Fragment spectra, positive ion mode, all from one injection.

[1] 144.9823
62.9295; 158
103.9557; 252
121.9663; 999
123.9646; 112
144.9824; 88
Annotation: Reads as inorganic or metal-containing ion. RT = 7.5 min

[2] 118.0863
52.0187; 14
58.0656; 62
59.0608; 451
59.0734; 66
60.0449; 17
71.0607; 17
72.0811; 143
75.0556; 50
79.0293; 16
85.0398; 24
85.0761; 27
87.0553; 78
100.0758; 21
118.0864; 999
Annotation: Losses from the precursor: CH2O2 to 72.0811, C2H4O2 to 58.0656. The ion is C5H12NO2+. RT = 7.5 min

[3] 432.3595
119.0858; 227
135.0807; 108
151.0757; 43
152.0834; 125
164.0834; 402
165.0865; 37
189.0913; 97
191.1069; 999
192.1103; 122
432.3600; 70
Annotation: By mass alone: 135.0807 C9H11O+, 119.0858 C9H11+. Formula: undetermined. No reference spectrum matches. RT = 7.6 min

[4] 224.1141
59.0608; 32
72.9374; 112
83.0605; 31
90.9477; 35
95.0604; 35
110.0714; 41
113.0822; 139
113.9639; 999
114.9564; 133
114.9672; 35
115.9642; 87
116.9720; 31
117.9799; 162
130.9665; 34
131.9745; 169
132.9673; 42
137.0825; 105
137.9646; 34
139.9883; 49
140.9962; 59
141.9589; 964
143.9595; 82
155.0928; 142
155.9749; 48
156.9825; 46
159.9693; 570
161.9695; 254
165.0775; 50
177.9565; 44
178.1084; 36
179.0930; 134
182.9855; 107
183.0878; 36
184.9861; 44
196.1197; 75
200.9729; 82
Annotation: Losses from the precursor: CH3NO to 179.0930. By mass alone: 155.0928 C6H11N4O+, 137.0825 C6H9N4+, 113.0822 C4H9N4+. Formula: undetermined. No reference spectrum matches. RT = 7.6 min

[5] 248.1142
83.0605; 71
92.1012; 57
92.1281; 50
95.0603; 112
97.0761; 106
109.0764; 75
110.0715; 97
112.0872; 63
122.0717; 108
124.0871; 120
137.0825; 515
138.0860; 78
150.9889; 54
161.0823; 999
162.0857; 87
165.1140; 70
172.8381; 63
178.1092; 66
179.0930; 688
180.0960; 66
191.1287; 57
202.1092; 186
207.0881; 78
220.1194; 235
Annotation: Losses from the precursor: CO to 220.1194, CH2O2 to 202.1092. By mass alone: 161.0823 C8H9N4+, 137.0825 C6H9N4+, 124.0871 C6H10N3+, 110.0715 C5H8N3+, 109.0764 C6H9N2+, 97.0761 C5H9N2+, 95.0603 C5H7N2+, 83.0605 C4H7N2+. Ranked ion formulas (unconfirmed): C11H14N5O2+, score 0.82. If right, neutral C11H13N5O2, [M+H]+. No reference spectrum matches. RT = 7.7 min

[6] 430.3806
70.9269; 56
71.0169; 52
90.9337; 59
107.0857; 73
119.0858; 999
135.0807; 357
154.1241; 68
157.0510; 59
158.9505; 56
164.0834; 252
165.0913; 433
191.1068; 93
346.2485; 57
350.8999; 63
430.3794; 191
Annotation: By mass alone: 157.0510 C8H5N4+, 135.0807 C9H11O+, 119.0858 C9H11+, 107.0857 C8H11+. Ranked ion formulas (unconfirmed): C25H53NO2P+, score 0.13. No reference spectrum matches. RT = 7.7 min

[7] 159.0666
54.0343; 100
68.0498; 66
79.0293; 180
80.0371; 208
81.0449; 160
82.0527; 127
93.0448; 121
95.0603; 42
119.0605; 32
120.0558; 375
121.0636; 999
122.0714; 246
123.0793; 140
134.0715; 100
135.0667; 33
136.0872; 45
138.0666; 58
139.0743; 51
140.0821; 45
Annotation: By mass alone: 81.0449 C4H5N2+, 79.0293 C4H3N2+, 54.0343 C3H4N+. Ranked ion formulas (unconfirmed): C8H7N4+, score 0.79. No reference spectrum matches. RT = 7.8 min

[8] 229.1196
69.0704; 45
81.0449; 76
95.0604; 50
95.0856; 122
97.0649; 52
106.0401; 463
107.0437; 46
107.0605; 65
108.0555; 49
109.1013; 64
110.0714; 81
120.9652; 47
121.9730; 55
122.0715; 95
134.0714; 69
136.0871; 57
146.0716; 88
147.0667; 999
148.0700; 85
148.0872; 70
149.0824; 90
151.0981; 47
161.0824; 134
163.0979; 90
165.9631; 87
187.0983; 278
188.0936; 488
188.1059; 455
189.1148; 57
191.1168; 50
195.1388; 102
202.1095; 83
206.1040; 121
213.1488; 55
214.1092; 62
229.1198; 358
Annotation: Ion formula probably C11H13N6+. This scan alone may not settle the call. RT = 7.8 min

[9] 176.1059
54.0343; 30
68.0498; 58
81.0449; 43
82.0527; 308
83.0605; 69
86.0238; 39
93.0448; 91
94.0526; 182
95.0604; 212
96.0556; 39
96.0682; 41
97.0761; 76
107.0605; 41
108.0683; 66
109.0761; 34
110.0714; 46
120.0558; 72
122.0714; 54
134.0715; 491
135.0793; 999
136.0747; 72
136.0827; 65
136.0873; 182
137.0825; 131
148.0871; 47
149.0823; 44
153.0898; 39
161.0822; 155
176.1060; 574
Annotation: By mass alone: 137.0825 C6H9N4+, 136.0873 C7H10N3+, 134.0715 C7H8N3+, 122.0714 C6H8N3+, 120.0558 C6H6N3+, 68.0498 C4H6N+. Formula: undetermined. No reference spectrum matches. RT = 7.8 min

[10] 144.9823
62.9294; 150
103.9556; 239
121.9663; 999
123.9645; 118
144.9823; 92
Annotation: Reads as inorganic or metal-containing ion. RT = 7.8 min

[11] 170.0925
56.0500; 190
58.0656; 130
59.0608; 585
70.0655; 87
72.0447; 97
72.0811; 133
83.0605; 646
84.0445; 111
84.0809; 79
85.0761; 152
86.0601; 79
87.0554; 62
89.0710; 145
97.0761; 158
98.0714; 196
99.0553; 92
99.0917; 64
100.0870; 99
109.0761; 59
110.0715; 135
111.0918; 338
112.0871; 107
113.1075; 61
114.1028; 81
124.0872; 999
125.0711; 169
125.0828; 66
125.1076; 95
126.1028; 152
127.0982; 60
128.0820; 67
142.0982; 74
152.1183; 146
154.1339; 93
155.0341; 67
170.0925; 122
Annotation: Losses from the precursor: CO2 to 126.1028, CH3NO to 125.0711, CH2O2 to 124.0872, C2H4O2 to 110.0715. Likely formula C7H11N3O2 ([M+H]+, ion C7H12N3O2+). RT = 7.9 min.
Possible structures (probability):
- 1-Methyl-L-histidine, Cn1cnc(CC(N)C(=O)O)c1 as [M+H]+: 6%
- 3-methylhistidine, C[n+]1c[nH]cc1CC(N)C(=O)O as [M+H]+: 6%
- 2-(1H-imidazol-5-ylmethylamino)propanoic acid, CC(NCc1cnc[nH]1)C(=O)O as [M+H]+: 4%
- none of these: 84%

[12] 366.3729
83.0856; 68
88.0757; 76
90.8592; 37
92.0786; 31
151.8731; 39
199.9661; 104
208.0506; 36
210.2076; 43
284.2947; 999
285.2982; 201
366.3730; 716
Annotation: [M+H]+ of C24H47NO; a weak lead is N-cyclohexyloctadecanamide, CCCCCCCCCCCCCCCCCC(=O)NC1CCCCC1 or something close to it. This scan alone may not settle the call. RT = 7.9 min.
Possible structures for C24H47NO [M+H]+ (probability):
- N-cyclohexyloctadecanamide, CCCCCCCCCCCCCCCCCC(=O)NC1CCCCC1: 59%
- none of these: 41%

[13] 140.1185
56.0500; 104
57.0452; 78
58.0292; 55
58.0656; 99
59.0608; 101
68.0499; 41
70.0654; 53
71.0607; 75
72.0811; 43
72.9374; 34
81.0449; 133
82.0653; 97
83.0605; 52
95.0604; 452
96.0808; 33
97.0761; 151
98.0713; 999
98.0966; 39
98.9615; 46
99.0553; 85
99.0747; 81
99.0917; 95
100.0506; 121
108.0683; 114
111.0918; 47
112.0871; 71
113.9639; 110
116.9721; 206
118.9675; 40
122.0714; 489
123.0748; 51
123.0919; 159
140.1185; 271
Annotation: Losses from the precursor: NH3 to 123.0919, C3H6 to 98.0713, C2H7N to 95.0604, C3H9N to 81.0449. Likely formula C7H13N3 ([M+H]+, ion C7H14N3+). RT = 7.9 min

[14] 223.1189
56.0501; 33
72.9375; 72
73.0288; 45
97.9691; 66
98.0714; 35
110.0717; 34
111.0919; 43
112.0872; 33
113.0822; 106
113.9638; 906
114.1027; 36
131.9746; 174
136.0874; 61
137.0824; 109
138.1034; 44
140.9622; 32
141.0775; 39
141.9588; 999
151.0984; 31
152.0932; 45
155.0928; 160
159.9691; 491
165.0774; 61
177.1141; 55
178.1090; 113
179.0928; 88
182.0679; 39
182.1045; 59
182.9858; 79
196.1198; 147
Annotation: Ion formula probably C9H19O6+. The call may need more than this one scan. Much of the strong signal is not assigned to this ion. RT = 7.9 min

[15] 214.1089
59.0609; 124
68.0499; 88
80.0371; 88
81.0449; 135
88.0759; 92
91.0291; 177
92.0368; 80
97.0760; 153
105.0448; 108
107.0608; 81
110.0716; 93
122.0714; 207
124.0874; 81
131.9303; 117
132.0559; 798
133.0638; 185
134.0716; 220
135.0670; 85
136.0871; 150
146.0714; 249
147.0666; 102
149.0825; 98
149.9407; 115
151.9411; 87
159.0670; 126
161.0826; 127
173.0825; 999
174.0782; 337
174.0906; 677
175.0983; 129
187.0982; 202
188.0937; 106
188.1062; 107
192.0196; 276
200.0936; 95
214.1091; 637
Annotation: Losses from the precursor: HCN to 187.0982. The ion is C11H12N5+. This scan alone may not settle the call. RT = 7.9 min

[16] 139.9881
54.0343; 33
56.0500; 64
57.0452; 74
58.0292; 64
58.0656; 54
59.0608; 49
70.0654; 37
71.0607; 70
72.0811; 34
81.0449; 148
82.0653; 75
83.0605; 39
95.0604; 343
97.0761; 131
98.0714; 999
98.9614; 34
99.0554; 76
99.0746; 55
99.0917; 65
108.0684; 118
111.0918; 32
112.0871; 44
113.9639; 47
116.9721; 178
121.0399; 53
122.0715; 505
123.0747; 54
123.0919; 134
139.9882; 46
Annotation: Formula: undetermined. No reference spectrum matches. RT = 8.0 min

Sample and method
Organism or sample type: Homo sapiens
MS platform: Q Exactive
Study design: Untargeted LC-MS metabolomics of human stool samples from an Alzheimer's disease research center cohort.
Run details: material: stool
Study: U19 Stanford ADRC Samples
